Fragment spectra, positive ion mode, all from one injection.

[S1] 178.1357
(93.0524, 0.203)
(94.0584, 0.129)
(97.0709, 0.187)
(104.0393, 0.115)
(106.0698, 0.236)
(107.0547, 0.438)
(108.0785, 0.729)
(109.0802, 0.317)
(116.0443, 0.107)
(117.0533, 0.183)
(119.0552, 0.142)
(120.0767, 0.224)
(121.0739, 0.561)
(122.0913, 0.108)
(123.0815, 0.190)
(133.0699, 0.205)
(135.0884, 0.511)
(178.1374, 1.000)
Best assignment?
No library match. No formula scored well. Fragments with one fitting formula: 123.0815 C8H11O+. tR 2.1 min.

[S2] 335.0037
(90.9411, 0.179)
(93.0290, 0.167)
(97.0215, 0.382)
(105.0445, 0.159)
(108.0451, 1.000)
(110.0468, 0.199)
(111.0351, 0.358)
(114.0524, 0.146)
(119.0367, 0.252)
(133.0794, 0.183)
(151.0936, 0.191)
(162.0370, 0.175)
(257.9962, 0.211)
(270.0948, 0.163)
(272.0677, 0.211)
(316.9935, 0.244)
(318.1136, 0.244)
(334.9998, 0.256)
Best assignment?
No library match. Tentative formulas, best first: C10H11F3KN2O3S+ (73% of fragment height). Neutral losses: H2O to 316.9935. tR 2.3 min.

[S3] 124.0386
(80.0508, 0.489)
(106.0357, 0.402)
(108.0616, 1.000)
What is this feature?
Tentative composition C6H6NO2+. Much of the strong signal is not assigned to this ion. tR 2.5 min.

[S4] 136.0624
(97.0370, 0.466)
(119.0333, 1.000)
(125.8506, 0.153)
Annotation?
Tentative composition C5H6N5+. tR 2.6 min.
Annotated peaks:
  119.0333: C5H3N4+ (NH3 lost)

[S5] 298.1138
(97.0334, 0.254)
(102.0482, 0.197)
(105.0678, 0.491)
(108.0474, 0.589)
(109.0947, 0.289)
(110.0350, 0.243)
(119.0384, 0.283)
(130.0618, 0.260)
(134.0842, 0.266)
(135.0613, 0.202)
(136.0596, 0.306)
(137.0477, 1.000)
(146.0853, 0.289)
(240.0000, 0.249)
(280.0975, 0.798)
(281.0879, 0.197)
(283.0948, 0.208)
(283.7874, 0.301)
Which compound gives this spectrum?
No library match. No formula scored well. Neutral losses: NH3 to 281.0879, C6H10O5 to 136.0596. tR 2.6 min.

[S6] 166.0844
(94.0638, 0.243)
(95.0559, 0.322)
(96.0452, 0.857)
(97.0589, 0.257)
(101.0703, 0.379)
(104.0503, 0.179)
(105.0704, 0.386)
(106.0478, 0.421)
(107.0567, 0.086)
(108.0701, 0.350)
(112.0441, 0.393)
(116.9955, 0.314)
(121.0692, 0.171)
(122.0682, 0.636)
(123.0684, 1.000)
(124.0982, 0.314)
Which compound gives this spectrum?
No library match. No formula scored well. tR 2.7 min.

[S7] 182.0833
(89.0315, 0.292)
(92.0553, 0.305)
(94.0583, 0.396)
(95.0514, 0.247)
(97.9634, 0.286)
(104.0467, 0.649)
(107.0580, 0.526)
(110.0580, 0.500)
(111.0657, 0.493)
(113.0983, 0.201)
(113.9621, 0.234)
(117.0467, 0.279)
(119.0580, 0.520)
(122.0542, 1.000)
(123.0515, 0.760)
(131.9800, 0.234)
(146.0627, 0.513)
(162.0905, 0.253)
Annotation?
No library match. No formula scored well. Neutral losses: 2 H2O to 146.0627. tR 2.7 min.

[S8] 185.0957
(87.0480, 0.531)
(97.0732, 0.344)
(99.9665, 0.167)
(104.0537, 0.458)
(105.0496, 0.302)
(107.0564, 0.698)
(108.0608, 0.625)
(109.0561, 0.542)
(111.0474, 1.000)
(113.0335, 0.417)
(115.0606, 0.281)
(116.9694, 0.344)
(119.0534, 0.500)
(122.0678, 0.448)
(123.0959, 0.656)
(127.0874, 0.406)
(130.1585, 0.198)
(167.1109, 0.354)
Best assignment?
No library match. No formula scored well. tR 2.8 min.

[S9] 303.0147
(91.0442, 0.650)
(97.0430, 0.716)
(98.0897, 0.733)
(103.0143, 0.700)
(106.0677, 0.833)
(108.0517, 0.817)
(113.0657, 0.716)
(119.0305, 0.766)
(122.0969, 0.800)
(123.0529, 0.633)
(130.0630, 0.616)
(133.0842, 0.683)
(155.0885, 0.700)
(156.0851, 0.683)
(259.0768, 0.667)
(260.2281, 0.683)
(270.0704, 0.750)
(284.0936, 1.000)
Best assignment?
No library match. No formula scored well. tR 3.2 min.

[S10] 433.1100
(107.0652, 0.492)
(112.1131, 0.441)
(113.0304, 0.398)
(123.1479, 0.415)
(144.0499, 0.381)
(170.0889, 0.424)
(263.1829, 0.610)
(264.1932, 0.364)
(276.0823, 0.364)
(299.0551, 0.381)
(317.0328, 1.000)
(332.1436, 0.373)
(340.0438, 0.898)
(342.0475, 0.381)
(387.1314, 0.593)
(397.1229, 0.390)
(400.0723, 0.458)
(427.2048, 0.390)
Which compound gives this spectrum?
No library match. No formula scored well. Neutral losses: C3H9NO2 to 342.0475. Fragments with one fitting formula: 112.1131 C7H14N+. tR 3.4 min.

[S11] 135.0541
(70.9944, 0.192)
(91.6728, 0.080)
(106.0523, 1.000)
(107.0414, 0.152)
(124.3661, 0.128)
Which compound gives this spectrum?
Tentative composition C7H7N2O+. tR 3.5 min.
Possible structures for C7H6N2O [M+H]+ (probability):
  pyrimido[2,1-c][1,4]oxazine, C1=CN2C=COC=C2N=C1 0.15
  2H-pyrrolo[1,2-a]pyrimidin-6-one, O=C1C=CC2=NCC=CN12 0.03
  pyrrolo[1,2-a]imidazole-1-carbaldehyde, O=Cn1ccn2cccc12 0.03
  other 0.79

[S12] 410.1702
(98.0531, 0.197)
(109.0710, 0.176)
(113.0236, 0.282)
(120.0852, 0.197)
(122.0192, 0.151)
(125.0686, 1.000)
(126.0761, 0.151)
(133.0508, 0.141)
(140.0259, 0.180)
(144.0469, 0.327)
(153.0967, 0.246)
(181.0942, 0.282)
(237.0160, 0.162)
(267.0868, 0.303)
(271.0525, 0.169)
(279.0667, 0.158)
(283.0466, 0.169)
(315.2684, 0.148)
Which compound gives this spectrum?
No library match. No formula scored well. Fragments with one fitting formula: 113.0236 C5H5O3+. tR 3.7 min.

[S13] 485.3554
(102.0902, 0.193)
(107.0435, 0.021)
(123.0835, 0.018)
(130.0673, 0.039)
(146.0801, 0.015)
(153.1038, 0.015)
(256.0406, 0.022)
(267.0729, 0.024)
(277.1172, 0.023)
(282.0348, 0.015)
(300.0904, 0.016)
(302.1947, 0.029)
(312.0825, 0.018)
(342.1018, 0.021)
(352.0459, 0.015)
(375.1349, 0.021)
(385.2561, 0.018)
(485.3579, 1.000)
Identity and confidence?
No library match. No formula scored well. Fragments with one fitting formula: 146.0801 C6H12NO3+. tR 4.2 min.

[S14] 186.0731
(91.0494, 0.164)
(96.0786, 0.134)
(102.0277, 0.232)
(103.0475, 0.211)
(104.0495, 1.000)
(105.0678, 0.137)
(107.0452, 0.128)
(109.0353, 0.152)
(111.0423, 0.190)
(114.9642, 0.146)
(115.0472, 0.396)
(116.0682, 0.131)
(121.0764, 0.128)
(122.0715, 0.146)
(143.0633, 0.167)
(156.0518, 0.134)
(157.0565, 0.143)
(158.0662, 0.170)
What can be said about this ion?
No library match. No formula scored well. Neutral losses: C2H5NO2 to 111.0423. Fragments with one fitting formula: 116.0682 C5H10NO2+. tR 4.3 min.

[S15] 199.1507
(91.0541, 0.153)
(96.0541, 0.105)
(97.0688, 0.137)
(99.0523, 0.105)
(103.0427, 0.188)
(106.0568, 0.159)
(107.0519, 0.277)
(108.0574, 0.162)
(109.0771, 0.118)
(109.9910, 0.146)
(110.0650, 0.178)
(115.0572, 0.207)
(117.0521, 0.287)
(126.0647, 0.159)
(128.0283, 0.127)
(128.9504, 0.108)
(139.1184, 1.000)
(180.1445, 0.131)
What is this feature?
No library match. No formula scored well. tR 4.5 min.

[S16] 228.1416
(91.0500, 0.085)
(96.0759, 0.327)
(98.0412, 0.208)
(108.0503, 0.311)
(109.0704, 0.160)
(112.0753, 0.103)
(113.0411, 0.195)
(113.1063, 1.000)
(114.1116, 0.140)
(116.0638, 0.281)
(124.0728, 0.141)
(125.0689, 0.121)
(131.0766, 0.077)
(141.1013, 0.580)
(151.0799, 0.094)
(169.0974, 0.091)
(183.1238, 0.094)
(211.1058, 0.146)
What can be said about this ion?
Tentative composition C9H18N5O2+. The call may need more than this one scan. tR 4.6 min.
Possible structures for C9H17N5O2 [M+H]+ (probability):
  CC1NC(=O)C(CCCNC(=N)N)NC1=O (in silico) 0.10
  other 0.90
Annotated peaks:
  91.0500: C2H7N2O2+
  112.0753: C6H10NO+
  113.1063: C6H13N2+
  141.1013: C7H13N2O+ (C2H5N3O lost)
  169.0974: C8H13N2O2+ (CH5N3 lost)
  183.1238: C8H15N4O+ (CH3NO lost)

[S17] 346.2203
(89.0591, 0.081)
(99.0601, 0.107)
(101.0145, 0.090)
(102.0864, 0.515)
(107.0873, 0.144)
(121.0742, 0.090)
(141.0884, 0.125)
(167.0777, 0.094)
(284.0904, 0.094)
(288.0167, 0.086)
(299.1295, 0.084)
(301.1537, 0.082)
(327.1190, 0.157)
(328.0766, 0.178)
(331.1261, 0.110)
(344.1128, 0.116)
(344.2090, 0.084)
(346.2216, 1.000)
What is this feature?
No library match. No formula scored well. Fragments with one fitting formula: 89.0591 C4H9O2+. Commonly read as 89.0591 (polyethylene glycol unit), though other structures fit. tR 4.7 min.

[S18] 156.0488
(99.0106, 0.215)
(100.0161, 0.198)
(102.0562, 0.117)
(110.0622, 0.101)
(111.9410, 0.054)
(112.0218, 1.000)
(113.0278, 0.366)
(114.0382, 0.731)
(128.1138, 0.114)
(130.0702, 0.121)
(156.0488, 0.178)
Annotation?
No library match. No formula scored well. Neutral losses: C2H2O to 114.0382. tR 4.8 min.

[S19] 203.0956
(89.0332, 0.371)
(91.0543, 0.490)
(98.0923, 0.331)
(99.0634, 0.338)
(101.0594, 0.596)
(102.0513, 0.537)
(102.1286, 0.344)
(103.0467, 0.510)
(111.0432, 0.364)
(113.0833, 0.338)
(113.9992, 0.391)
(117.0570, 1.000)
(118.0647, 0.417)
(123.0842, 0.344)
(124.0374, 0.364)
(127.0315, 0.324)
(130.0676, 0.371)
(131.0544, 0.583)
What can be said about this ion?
Possibly a dimer of the ion at 102.0513. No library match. No formula scored well. Fragments with one fitting formula: 102.1286 C6H16N+. tR 4.9 min.

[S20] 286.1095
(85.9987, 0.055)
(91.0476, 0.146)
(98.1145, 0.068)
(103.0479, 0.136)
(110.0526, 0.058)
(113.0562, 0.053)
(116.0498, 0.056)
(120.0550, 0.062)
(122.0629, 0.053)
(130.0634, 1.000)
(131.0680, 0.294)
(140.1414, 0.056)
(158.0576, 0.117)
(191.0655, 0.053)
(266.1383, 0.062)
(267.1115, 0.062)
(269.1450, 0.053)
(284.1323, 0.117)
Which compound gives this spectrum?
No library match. No formula scored well. Fragments with one fitting formula: 140.1414 C9H18N+, 103.0479 C3H7N2O2+. tR 5.2 min.

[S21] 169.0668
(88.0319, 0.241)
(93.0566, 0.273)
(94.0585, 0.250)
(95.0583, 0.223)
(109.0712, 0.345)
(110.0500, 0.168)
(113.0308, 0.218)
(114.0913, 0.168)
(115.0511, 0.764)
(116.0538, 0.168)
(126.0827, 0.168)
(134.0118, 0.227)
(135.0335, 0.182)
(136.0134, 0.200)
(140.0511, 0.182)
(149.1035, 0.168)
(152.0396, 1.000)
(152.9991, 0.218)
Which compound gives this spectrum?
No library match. No formula scored well. Neutral losses: NH3 to 152.0396. tR 5.4 min.

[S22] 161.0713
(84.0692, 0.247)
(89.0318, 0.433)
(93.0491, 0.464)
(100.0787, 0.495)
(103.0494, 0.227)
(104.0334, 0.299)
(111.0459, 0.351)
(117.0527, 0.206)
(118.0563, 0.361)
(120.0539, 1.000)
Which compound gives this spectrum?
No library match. No formula scored well. tR 5.4 min.

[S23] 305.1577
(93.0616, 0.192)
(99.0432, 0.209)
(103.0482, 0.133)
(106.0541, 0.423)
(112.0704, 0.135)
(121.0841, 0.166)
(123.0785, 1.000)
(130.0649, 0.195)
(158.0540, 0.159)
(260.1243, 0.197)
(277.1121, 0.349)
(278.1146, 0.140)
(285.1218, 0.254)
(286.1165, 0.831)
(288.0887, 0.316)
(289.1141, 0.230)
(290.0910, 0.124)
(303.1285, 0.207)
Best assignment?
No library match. No formula scored well. Fragments with one fitting formula: 130.0649 C9H8N+, 121.0841 C5H13O3+, 103.0482 C3H7N2O2+. Commonly read as 130.0649 (indole methylene), though other structures fit. tR 5.6 min.

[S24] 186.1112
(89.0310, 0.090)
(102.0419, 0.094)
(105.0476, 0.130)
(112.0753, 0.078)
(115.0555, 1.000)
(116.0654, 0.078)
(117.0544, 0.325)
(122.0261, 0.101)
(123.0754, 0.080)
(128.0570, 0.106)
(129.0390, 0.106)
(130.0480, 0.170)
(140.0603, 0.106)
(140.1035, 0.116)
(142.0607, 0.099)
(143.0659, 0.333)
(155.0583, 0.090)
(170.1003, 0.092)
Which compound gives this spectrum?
Tentative composition C9H16NO3+. tR 5.6 min.
Annotated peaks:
  112.0753: C6H10NO+ (C3H6O2 lost)
  115.0555: C9H7+ (H9NO3 lost)
  117.0544: C5H9O3+ (C4H7N lost)
  130.0480: C5H8NO3+ (C4H8 lost)

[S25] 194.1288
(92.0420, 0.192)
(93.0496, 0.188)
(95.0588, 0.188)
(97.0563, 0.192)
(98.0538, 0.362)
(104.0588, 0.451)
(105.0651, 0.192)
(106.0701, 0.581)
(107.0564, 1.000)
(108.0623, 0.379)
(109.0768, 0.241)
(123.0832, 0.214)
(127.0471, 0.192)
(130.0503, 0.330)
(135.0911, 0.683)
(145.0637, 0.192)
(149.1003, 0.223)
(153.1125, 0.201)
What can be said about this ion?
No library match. No formula scored well. Fragments with one fitting formula: 109.0768 C6H9N2+. tR 5.7 min.

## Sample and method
Species: Bacillus axarquiensis
MS platform: micrOTOF-Q II
Preparation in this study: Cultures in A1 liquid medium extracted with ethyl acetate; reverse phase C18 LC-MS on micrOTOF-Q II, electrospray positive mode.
Extract: ethyl acetate
Material: bacterial culture extract
Medium: A1 liquid medium
Insecticidal activity class: C
Method: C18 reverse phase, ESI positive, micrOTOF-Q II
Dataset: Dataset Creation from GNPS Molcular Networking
Tags: Marine, Bacteria
Repository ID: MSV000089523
